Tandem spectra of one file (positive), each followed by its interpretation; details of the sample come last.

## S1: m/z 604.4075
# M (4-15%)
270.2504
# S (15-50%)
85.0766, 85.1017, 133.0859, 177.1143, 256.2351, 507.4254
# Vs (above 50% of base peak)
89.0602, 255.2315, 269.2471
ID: [M+NH4]+ of C28H58O10S; a weak lead is CCCCCCCCCCCCCCCCOCCOCCOCCOCCOCCOCCOS(=O)(=O)O or something close to it. Class: Organic sulfuric acids and derivatives. A better scan would help confirm this. Estimated probability 0.62. Retention 6.7 min.
Assigned peaks: 85.1017 C6H13+; 89.0602 C4H9O2+; 133.0859 C6H13O3+; 177.1143 C11H15NO+•; 255.2315 C16H31O2+; 269.2471 C17H33O2+; 507.4254 C28H59O7+ (H3NO3S lost)
Candidates for C28H58O10S [M+NH4]+, with the chance of each: CCCCCCCCCCCCCCCCOCCOCCOCCOCCOCCOCCOS(=O)(=O)O (62%); something else (38%)

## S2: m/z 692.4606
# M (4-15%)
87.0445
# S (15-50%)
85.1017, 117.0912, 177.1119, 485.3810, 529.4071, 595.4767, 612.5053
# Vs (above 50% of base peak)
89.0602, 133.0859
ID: Tentative composition C35H66NO12+. The call may need more than this one scan. Estimated probability 0.64. Retention 6.7 min.
Assigned peaks: 85.1017 C6H13+; 87.0445 C4H7O2+; 89.0602 C4H9O2+; 117.0912 C6H13O2+; 133.0859 C6H13O3+; 177.1119 C8H17O4+
Candidates for C35H62O12 [M+NH4]+, with the chance of each: CCCCCCCCc1ccc(OCCOCCOCCOCCOCCOCCOCCOCCOCCOCCC(=O)O)cc1 (10%); CCCCCCCCc1ccc(OCCOCCOCCOCCOCCOCCOCCOCCOCCOCC(=O)OC)cc1 (3%); something else (87%)

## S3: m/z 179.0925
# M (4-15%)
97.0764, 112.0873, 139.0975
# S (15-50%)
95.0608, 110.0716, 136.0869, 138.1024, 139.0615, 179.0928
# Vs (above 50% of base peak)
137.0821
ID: Likely formula C8H10N4O ([M+H]+, ion C8H11N4O+). Estimated probability 0.83. Retention 6.7 min.
Assigned peaks: 95.0608 C5H7N2+ (C3H4N2O lost); 97.0764 C5H9N2+ (C3H2N2O lost); 110.0716 C5H8N3+ (C3H3NO lost); 112.0873 C5H10N3+ (C3HNO lost); 136.0869 C7H10N3+ (HNCO lost); 137.0821 C6H9N4+ (C2H2O lost); 139.0615 C5H7N4O+ (C3H4 lost); 179.0928 precursor

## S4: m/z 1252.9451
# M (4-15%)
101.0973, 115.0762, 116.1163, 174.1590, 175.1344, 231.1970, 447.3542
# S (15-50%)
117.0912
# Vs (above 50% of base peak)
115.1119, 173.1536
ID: Fragments with one fitting formula: 117.0912 C6H13O2+, 115.1119 C7H15O+. Retention 6.7 min.

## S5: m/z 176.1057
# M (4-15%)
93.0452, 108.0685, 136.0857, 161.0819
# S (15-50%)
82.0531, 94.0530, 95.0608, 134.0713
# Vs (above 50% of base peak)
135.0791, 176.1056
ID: Fragments with one fitting formula: 134.0713 C7H8N3+. Retention 6.8 min.

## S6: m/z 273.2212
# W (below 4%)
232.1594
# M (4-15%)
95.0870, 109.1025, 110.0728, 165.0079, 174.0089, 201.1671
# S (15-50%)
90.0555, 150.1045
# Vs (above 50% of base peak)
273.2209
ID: Tentative composition C19H29O+. The call may need more than this one scan. Retention 6.9 min.

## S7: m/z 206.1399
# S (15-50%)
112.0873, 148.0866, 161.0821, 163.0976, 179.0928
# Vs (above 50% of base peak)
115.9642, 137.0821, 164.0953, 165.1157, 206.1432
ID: Mass differences fit C2H7N to 161.0821. Fragments with one fitting formula: 148.0866 C8H10N3+, 137.0821 C6H9N4+. Retention 6.9 min.

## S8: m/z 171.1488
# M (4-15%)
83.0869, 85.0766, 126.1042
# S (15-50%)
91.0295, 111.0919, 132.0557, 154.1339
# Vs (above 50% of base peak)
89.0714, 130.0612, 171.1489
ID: Tentative composition C9H19N2O+. The call may need more than this one scan. Retention 7.0 min.

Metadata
Organism or sample type: Homo sapiens
MS platform: Q Exactive
Preparation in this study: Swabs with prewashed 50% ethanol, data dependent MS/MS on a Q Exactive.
Material: skin or object surface swab
Extract: 50% ethanol swab
Title: MS Group 4 Person 4.1 through 4.4
